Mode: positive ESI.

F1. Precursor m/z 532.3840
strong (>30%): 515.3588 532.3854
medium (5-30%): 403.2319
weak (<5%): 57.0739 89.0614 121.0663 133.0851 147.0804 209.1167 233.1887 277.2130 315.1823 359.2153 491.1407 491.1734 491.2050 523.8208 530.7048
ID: Neutral losses: NH3 to 515.3588. RT = 1.1 min

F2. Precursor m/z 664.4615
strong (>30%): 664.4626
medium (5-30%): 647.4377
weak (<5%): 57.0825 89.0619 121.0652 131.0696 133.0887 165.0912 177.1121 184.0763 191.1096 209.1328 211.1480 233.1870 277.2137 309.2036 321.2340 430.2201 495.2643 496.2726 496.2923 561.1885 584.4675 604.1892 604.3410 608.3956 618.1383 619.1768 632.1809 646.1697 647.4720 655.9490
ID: Best ion formula, uncertain: C34H66NO11+. The call may need more than this one scan. RT = 1.1 min

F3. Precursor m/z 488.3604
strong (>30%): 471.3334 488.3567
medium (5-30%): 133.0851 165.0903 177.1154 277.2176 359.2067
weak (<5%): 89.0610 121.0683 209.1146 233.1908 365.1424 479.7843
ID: Likely CC(C)(C)CC(C)(C)c1ccc(OCCOCCOCCOCCOCCOCCO)cc1 (C26H46O7, [M+NH4]+). Likely class: Benzene and substituted derivatives. Estimated probability 0.77. RT = 1.1 min.
Assigned peaks: 165.0903 = C10H13O2+; 233.1908 = C16H25O+ (*CCOc1ccc(C(C)(C)CC(C)(C)C)cc1); 359.2067 = C18H31O7+ (*c1ccc(OCCOCCOCCOCCOCCOCCO)cc1); 471.3334 = C26H47O7+ (loss of NH3); 488.3567 = precursor
Possible structures for C26H46O7 [M+NH4]+ (probability): 0.77 CC(C)(C)CC(C)(C)c1ccc(OCCOCCOCCOCCOCCOCCO)cc1; 0.23 none of these

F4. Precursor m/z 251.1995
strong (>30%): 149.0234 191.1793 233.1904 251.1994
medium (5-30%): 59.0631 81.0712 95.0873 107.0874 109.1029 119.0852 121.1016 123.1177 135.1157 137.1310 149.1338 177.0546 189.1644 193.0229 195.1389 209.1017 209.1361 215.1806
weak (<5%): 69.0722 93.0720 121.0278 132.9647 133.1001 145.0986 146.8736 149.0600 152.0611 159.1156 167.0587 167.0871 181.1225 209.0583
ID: Best ion formula, uncertain: C16H27O2+. The call may need more than this one scan. Estimated probability 0.62. RT = 1.2 min.
Assigned peaks: 119.0852 = C9H11+; 121.1016 = C9H13+; 123.1177 = C9H15+; 149.1338 = C11H17+; 189.1644 = C14H21+ (loss of C2H6O2); 191.1793 = C14H23+ (loss of C2H4O2); 195.1389 = C12H19O2+ (loss of C4H8); 215.1806 = C16H23+ (loss of 2 H2O); 233.1904 = C16H25O+ (loss of H2O); 251.1994 = precursor

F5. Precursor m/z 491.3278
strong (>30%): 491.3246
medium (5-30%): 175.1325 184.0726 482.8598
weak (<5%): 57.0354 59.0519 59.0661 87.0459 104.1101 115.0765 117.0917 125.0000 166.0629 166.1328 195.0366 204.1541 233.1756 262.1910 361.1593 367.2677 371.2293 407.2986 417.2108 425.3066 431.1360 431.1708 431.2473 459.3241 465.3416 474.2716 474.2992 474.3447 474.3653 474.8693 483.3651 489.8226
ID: By mass alone: 117.0917 C6H13O2+, 115.0765 C6H11O2+. RT = 1.2 min

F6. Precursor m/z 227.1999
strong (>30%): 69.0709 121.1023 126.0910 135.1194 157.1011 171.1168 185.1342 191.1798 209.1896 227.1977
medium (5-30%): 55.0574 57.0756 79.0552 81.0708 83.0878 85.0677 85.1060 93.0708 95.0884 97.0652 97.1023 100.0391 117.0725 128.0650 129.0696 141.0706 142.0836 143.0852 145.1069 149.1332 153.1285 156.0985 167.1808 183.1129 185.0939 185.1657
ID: Composition C14H27O2+; not identified further. RT = 1.4 min

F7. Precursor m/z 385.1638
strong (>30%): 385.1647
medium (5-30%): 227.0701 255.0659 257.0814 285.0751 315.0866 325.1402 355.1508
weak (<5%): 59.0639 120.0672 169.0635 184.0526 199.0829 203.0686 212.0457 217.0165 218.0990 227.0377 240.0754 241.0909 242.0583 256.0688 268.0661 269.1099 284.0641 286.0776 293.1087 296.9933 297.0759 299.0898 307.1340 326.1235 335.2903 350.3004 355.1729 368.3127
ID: Tentatively Wuweizisu C, COc1c2c(cc3c1-c1c(cc4c(c1OC)OCO4)CC(C)C(C)C3)OCO2 (C22H24O6, [M+H]+). Likely class: Tannins. Estimated probability 0.58. RT = 1.4 min.
Assigned peaks: 227.0701 = C14H11O3+; 242.0583 = C14H10O4+•; 255.0659 = C15H11O4+; 257.0814 = C15H13O4+; 285.0751 = C16H13O5+; 297.0759 = C17H13O5+ (loss of C5H12O); 299.0898 = C17H15O5+ (loss of C5H10O); 307.1340 = C20H19O3+ (loss of C2H6O3); 315.0866 = C17H15O6+ (loss of C5H10); 385.1647 = precursor
Possible structures for C22H24O6 [M+H]+ (probability): 0.58 Wuweizisu C, COc1c2c(cc3c1-c1c(cc4c(c1OC)OCO4)CC(C)C(C)C3)OCO2; 0.04 COc1cc2c(c3c1OCO3)-c1c(cc(OC)c3c1OCO3)CC(C)C(C)C2; 0.38 none of these

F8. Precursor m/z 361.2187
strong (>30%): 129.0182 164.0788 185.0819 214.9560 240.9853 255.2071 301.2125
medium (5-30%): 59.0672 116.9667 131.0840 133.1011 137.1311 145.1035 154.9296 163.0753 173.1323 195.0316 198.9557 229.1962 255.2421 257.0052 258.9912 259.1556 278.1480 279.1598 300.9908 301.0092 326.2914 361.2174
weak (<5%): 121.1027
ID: Best ion formula, uncertain: C18H33O7+. This scan alone may not settle the call. RT = 1.4 min

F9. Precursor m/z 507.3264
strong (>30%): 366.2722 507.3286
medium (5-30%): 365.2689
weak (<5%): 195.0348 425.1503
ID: C27H48NaO7+; most likely C27H48O7 as [M+Na]+. No structure assigned. Another ion of the same compound would help confirm this. Estimated probability 0.84. RT = 1.4 min

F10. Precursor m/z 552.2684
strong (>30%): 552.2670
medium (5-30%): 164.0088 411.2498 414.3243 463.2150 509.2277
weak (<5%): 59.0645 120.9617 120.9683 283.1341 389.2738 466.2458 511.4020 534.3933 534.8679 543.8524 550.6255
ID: Best ion formula, uncertain: C26H44NNaO8P+. RT = 1.4 min.
Assigned peaks: 120.9683 = C2H2O4P+; 164.0088 = C2H8NNaO4P+; 283.1341 = C18H19O3+; 411.2498 = C24H36NaO4+; 414.3243 = C23H44NO5+; 509.2277 = C24H39NaO8P+ (loss of C2H5N); 552.2670 = precursor

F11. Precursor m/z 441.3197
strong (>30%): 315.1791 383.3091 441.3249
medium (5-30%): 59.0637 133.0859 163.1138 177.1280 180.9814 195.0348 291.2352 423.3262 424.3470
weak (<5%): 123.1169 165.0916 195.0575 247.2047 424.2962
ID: Composition C25H45O6+; not identified further. Another ion of the same compound would help confirm this. RT = 1.5 min

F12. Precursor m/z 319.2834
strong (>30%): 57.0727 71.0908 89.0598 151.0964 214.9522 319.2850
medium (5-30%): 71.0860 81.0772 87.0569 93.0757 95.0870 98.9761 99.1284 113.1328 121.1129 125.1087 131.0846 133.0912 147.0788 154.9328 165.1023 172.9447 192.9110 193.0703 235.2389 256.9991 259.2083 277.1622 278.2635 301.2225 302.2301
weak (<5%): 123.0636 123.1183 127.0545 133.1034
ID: C18H39O4+; most likely C18H38O4 as [M+H]+. No structure assigned. RT = 1.5 min

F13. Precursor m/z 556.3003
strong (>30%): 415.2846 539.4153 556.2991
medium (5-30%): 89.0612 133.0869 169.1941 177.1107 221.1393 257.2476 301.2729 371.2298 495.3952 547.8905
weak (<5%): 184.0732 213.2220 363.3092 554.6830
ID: Neutral losses: C2H8NO4P to 415.2846. By mass alone: 133.0869 C6H13O3+. Often a marker: 133.0869 (polyethylene glycol unit); isomers are possible. RT = 1.5 min

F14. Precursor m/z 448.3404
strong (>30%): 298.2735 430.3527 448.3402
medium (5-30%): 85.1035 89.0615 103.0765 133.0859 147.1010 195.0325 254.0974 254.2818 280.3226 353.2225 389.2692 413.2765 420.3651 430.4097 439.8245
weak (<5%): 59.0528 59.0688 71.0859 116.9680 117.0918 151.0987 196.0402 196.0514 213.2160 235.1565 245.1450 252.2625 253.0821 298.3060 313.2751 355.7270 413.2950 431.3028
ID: Best ion formula, uncertain: C27H46NO4+. RT = 1.6 min

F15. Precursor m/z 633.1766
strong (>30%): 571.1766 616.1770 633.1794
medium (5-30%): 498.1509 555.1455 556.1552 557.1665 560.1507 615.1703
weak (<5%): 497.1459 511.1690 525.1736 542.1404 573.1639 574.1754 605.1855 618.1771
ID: Neutral losses: H2O to 615.1703. Tentative formulas, best first: C23H38O18P+, score 0.10. RT = 1.6 min

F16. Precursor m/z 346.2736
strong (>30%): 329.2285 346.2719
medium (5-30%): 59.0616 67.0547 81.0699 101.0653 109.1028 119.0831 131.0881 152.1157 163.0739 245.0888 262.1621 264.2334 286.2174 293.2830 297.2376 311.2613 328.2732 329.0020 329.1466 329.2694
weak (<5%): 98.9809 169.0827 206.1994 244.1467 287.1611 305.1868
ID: Best ion formula, uncertain: C22H36NO2+. RT = 1.6 min

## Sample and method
Species: Homo sapiens
Material: white subcutaneous adipose tissue
Method: QTOF positive mode
Project: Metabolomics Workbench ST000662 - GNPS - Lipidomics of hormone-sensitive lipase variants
Keywords: Metabolomics Workbench, ST000662, MS analysis
MassIVE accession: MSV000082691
